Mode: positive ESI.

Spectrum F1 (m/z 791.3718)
{120.0811=17(C8H10N+) 159.0911=22(C10H11N2+) 221.1299=15(C12H17N2O2+) 279.1704=29 327.1461=34 355.1428=28 412.1619=33 467.2050=18 485.2121=11 495.1990=100 496.2024=29 513.2095=47 514.2101=10 614.2718=15 642.2680=25 643.2706=11 773.3662=12(C39H49N8O9+) 774.3651=10}
Assignment: C39H51N8O10+; most likely C39H50N8O10 as [M+H]+. No structure assigned. Class: Polypeptides. Confidence 0.85. Eluted at 4.9 min.
Possible structures for C39H50N8O10 [M+H]+ (probability): 0.10 CC(C)CC(NC(=O)C(Cc1ccccc1)NC(=O)C(NC(=O)CNC(=O)C(Cc1c[nH]c2ccccc12)NC(=O)CNC(=O)C1CCC(=O)N1)C(C)O)C(=O)O (in silico); 0.03 CCC(C)C(NC(=O)C(Cc1ccccc1)NC(=O)C(NC(=O)CNC(=O)C(Cc1c[nH]c2ccccc12)NC(=O)CNC(=O)C1CCC(=O)N1)C(C)O)C(=O)O (in silico); 0.87 something else

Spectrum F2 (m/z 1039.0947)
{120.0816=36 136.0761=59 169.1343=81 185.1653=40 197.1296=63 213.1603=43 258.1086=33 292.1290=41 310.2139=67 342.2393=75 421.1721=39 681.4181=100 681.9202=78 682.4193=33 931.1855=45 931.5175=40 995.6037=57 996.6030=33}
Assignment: Low-mass fragments fit 120.0816 C8H10N+. Eluted at 5.2 min.

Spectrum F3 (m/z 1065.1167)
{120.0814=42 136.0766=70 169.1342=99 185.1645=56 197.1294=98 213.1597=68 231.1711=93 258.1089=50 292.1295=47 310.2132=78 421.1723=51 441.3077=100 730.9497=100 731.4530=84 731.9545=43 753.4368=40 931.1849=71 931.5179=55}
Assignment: Low-mass fragments fit 120.0814 C8H10N+. Eluted at 5.3 min.

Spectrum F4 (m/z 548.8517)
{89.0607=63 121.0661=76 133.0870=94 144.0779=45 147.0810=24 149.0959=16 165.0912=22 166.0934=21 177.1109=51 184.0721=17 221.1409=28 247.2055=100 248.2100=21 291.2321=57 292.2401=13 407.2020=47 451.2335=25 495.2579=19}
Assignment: Low-mass fragments fit 121.0661 C8H9O+, 89.0607 C4H9O2+. Eluted at 7.5 min.

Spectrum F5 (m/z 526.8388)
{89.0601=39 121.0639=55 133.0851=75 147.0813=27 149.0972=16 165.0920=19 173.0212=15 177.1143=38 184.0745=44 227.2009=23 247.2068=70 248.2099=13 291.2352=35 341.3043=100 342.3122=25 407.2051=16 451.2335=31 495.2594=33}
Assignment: Low-mass fragments fit 89.0601 C4H9O2+. Eluted at 7.5 min.

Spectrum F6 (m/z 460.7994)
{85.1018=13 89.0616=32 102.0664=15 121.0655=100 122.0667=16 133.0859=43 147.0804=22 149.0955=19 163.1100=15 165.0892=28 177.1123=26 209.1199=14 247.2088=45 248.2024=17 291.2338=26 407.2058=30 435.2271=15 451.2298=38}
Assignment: Low-mass fragments fit 85.1018 C6H13+. Eluted at 7.6 min.

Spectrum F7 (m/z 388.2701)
{93.0704=32(C7H9+) 107.0861=32(C8H11+) 119.0863=79(C9H11+) 121.1019=56(C9H13+) 123.0809=87(C8H11O+) 133.1015=34(C10H13+) 135.1169=48(C10H15+) 137.0957=48(C9H13O+) 139.1122=35(C9H15O+) 147.0807=39(C10H11O+) 151.0754=39(C9H11O2+) 163.1115=32(C11H15O+) 165.0926=49(C10H13O2+) 175.1497=39(C13H19+) 241.1954=35(C18H25+) 259.2077=61(C18H27O+) 277.2157=100(C18H29O2+) 352.2503=48(C20H34NO4+)}
Assignment: Tentatively the lipid FA 18:1;O3 amide of glycine (C20H37NO6, [M+H]+). Confidence 0.75. Eluted at 5.3 min.

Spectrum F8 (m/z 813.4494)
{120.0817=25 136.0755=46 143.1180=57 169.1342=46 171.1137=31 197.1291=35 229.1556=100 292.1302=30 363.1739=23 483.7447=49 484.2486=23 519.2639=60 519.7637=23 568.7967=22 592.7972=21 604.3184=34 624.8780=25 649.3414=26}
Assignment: Low-mass fragments fit 120.0817 C8H10N+. Eluted at 5.1 min.

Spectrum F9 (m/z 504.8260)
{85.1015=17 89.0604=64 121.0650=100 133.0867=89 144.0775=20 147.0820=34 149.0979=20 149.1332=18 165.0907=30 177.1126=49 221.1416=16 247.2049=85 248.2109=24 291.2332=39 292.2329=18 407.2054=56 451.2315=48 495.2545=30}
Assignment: Low-mass fragments fit 149.1332 C11H17+, 149.0979 C10H13O+, 89.0604 C4H9O2+, 85.1015 C6H13+. Eluted at 7.5 min.

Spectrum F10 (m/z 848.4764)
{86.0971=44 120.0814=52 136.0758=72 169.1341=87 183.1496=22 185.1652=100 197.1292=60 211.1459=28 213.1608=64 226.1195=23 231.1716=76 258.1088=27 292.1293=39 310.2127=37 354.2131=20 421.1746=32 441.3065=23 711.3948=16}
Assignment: Low-mass fragments fit 120.0814 C8H10N+, 86.0971 C5H12N+. Eluted at 5.3 min.

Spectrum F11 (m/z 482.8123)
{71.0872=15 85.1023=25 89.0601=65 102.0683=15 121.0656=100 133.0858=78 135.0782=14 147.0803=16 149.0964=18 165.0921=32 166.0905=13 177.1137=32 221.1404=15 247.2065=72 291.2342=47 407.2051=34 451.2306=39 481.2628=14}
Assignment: Low-mass fragments fit 89.0601 C4H9O2+, 85.1023 C6H13+. Eluted at 7.5 min.

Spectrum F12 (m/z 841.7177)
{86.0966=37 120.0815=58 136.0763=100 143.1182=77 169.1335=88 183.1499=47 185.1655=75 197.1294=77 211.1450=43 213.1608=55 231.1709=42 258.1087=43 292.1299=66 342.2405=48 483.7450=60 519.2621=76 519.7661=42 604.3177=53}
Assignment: Low-mass fragments fit 120.0815 C8H10N+, 86.0966 C5H12N+. Eluted at 5.2 min.

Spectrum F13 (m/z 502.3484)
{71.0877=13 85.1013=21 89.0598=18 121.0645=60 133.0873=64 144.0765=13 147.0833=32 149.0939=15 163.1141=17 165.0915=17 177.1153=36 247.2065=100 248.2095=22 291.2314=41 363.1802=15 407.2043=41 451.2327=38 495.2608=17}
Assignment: Low-mass fragments fit 144.0765 C5H10N3O2+, 89.0598 C4H9O2+, 85.1013 C6H13+. Eluted at 7.5 min.

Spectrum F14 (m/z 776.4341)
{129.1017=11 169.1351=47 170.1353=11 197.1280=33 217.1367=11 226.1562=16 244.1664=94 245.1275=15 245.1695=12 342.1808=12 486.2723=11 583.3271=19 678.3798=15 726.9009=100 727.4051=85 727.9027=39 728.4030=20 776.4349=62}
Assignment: Low-mass fragments fit 169.1351 C9H17N2O+. Eluted at 4.5 min.

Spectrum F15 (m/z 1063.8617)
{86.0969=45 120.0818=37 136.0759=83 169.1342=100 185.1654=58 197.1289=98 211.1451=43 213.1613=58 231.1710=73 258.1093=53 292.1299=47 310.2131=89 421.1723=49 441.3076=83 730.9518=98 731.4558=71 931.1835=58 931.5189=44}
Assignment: Low-mass fragments fit 120.0818 C8H10N+, 86.0969 C5H12N+. Eluted at 5.3 min.

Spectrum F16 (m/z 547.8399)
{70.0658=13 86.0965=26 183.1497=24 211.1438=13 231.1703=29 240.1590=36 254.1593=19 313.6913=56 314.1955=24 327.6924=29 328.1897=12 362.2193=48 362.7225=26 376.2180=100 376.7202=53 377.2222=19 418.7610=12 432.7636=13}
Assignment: Low-mass fragments fit 86.0965 C5H12N+, 70.0658 C4H8N+. Eluted at 4.6 min.

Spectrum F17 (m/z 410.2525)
{280.1143=3(C12H19NNaO5+) 335.2221=8 336.2249=2 353.2297=11(C18H34NaO5+) 354.2318=2 392.2476=2 408.2285=1 410.2521=100(precursor)}
Assignment: Tentative composition C20H37NNaO6+. Confidence 0.75. Eluted at 5.3 min.

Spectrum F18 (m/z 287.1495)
{69.0353=4 113.0604=100(C6H9O2+) 114.0613=12 115.0549=5(C9H7+) 135.0477=8 143.0509=9(C10H7O+) 171.0439=8(C11H7O2+) 201.0552=18}
Assignment: Tentatively C=C(C)C(=O)OCCOCCOCCOC(=O)C(=C)C (C14H22O6, [M+H]+). Confidence 0.56. Eluted at 5.7 min.
Possible structures for C14H22O6 [M+H]+ (probability): 0.56 C=C(C)C(=O)OCCOCCOCCOC(=O)C(=C)C; 0.44 something else

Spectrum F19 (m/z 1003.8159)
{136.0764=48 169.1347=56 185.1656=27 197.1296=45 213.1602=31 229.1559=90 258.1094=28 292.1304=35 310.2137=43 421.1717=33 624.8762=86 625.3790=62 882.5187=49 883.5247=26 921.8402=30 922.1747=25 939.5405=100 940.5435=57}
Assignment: Unknown. Eluted at 5.0 min.

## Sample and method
Source given for the study: food metagenome
MS platform: maXis
Material: beverage
Food category: beverage_nonalcoholic
Setting: solid material, frozen
Method: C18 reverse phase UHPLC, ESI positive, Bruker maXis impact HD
Extract: ethanol-water (19:1)
Study: GFOP - Food - Beverage - Data set 1
